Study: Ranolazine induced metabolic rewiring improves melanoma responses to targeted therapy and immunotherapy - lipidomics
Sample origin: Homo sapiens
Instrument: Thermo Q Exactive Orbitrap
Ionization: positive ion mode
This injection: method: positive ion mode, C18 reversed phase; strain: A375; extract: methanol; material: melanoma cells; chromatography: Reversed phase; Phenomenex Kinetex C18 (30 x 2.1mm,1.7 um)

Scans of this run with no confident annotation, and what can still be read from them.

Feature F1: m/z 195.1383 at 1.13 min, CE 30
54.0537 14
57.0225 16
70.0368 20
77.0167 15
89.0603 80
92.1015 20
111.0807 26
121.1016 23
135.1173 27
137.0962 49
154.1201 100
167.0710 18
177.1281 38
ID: Likely formula C12H18O2 ([M+H]+, ion C12H19O2+). The spectrum may be mixed.
Candidates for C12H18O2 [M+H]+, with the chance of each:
0.10 C=C(C)C1CC=C(C)C(OC(C)=O)C1
0.90 something else
Peaks:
177.1281 C12H17O+ loss of H2O
137.0962 C9H13O+ loss of C3H6O
135.1173 C10H15+ loss of C2H4O2
121.1016 C9H13+ loss of C3H6O2
111.0807 C7H11O+ loss of C5H8O

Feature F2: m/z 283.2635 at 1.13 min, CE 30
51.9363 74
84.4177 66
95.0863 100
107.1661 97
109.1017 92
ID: Ion formula C18H35O2+; adduct and structure open. May be an in-source fragment. Much of the strong signal is not assigned to this ion. The spectrum may be mixed.

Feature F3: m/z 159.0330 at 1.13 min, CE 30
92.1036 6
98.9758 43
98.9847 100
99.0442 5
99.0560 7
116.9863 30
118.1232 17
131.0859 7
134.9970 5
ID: Reads as inorganic or metal-containing ion. The spectrum may be mixed.

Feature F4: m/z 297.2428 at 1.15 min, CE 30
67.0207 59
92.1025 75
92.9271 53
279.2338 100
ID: Likely formula C18H32O3 ([M+H]+, ion C18H33O3+). Much of the strong signal is not assigned to this ion. The spectrum may be mixed.

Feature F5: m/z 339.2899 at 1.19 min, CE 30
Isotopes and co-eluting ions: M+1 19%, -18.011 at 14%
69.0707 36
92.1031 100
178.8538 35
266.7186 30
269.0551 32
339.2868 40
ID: Ion formula C21H39O3+; adduct and structure open. This scan alone may not settle the call. Much of the strong signal is not assigned to this ion.

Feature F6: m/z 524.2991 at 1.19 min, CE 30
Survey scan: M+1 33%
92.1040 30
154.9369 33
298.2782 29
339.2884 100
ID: Tentative composition C24H47NO9P+. This scan alone may not settle the call.

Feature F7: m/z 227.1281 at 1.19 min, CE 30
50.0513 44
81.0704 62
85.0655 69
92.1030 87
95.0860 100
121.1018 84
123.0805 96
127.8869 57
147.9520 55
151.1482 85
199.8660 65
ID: Tentative composition C12H19O4+. The spectrum may be mixed.
Candidates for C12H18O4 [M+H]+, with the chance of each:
0.07 methyl 2-oxo-1-(3-oxobutyl)cyclohexane-1-carboxylate, COC(=O)C1(CCC(C)=O)CCCCC1=O
0.05 CC(=O)OC1C=CCC(C)OC(=O)CCC1 (in silico)
0.88 something else
Peaks:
123.0805 C8H11O+
121.1018 C9H13+
95.0860 C7H11+
85.0655 C5H9O+
81.0704 C6H9+

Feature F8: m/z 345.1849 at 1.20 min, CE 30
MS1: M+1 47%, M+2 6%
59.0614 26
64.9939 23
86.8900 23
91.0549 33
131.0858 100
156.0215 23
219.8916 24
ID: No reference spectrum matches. No formula scored well. Small ions: 131.0858 C10H11+, 91.0549 C7H7+, 59.0614 C2H7N2+. Possible markers: 91.0549 (benzyl or tropylium).

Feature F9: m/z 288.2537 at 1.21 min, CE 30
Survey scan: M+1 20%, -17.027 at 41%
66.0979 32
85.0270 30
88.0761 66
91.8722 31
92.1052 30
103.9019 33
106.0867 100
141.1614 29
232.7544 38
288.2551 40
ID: [M+H]+ of C16H33NO3; a weak lead is Lauryl diethanolamide, CCCCCCCCCCCC(=O)N(CCO)CCO or something close to it.

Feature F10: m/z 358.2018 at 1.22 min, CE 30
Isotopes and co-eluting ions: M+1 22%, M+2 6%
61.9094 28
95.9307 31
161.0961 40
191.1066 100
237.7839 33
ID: [M+NH4]+ of C21H24O4; best candidate, uncertain: Bisphenol A diglycidyl ether, CC(C)(c1ccc(OCC2CO2)cc1)c1ccc(OCC2CO2)cc1.

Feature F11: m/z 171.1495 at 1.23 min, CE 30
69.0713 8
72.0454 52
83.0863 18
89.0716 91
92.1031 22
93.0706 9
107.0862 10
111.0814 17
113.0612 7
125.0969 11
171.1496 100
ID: [M+H]+ of C9H18N2O; best candidate, uncertain: 3-Cyclohexyl-1,1-dimethylurea, CN(C)C(=O)NC1CCCCC1. The spectrum may be mixed.
Candidates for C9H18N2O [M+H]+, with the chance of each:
0.63 3-Cyclohexyl-1,1-dimethylurea, CN(C)C(=O)NC1CCCCC1
0.37 something else
Peaks:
171.1496 precursor
125.0969 C8H13O+ loss of CH6N2
111.0814 C7H11O+ loss of C2H8N2
107.0862 C8H11+ loss of CH8N2O
93.0706 C7H9+ loss of C2H10N2O
89.0716 C3H9N2O+ loss of C6H10
83.0863 C6H11+ loss of C3H8N2O
72.0454 C3H6NO+ loss of C6H13N

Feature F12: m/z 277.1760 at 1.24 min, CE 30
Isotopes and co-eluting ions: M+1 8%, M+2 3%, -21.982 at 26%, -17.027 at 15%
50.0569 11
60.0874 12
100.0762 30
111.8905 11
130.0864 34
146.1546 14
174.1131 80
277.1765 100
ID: Likely formula C12H24N2O5 ([M+H]+, ion C12H25N2O5+).
Peaks:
277.1765 precursor
174.1131 C8H16NO3+
146.1546 C8H20NO+
130.0864 C6H12NO2+
100.0762 C5H10NO+

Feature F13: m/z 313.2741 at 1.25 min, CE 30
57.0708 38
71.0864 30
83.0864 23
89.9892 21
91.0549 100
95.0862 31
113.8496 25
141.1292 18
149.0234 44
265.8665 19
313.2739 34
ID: Tentatively the lipid MG 16:0 (C19H38O4, [M+H-H2O]+). The spectrum may be mixed.
Peaks:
313.2739 precursor
141.1292 C9H17O+
95.0862 C7H11+
91.0549 C7H7+
83.0864 C6H11+
71.0864 C5H11+
57.0708 C4H9+

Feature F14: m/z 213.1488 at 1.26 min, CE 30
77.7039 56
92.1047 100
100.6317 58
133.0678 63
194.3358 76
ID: Ion formula C12H21O3+; adduct and structure open. This scan alone may not settle the call. Much of the strong signal is not assigned to this ion. The spectrum may be mixed.

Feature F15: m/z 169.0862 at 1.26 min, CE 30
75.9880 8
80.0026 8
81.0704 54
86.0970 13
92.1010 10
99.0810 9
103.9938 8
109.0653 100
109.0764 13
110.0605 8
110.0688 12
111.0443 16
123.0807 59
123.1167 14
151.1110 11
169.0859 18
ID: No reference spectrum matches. No formula scored well. Losses from the precursor: CH2O2 to 123.0807, C2H4O2 to 109.0653. Small ions: 110.0605 C6H8NO+, 109.0764 C6H9N2+, 109.0653 C7H9O+, 99.0810 C6H11O+, 81.0704 C6H9+. The spectrum may be mixed.

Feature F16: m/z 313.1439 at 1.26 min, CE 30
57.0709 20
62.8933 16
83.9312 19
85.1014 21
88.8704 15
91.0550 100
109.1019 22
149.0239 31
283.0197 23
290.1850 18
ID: [M+H]+ of C19H20O4; a weak lead is Benzyl butyl phthalate, CCCCOC(=O)c1ccccc1C(=O)OCc1ccccc1 or something close to it. Class: Benzene and substituted derivatives. The spectrum may be mixed.
Candidates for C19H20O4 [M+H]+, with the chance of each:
0.66 Benzyl butyl phthalate, CCCCOC(=O)c1ccccc1C(=O)OCc1ccccc1
0.04 4-O-benzyl 1-O-butyl benzene-1,4-dicarboxylate, CCCCOC(=O)c1ccc(C(=O)OCc2ccccc2)cc1
0.30 something else
Peaks:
149.0239 C8H5O3+
109.1019 C8H13+
91.0550 C7H7+
85.1014 C6H13+
57.0709 C4H9+

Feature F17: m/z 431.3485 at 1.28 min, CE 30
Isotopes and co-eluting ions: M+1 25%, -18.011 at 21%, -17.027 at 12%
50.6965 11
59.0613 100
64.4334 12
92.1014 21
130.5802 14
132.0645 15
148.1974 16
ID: Tentative composition C23H47N2O5+. This ion alone may not settle the call.
Peaks:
59.0613 C2H7N2+

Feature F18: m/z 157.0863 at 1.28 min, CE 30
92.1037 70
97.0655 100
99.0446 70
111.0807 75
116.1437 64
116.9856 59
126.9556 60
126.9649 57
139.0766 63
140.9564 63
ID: Ion formula C8H13O3+; adduct and structure open. Much of the strong signal is not assigned to this ion. The spectrum may be mixed.

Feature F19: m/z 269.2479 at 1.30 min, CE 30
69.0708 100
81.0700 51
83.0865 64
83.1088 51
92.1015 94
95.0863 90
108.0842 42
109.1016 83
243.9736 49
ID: Tentative composition C17H33O2+. The spectrum may be mixed.
Peaks:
109.1016 C8H13+
95.0863 C7H11+
83.0865 C6H11+
81.0700 C6H9+
69.0708 C5H9+
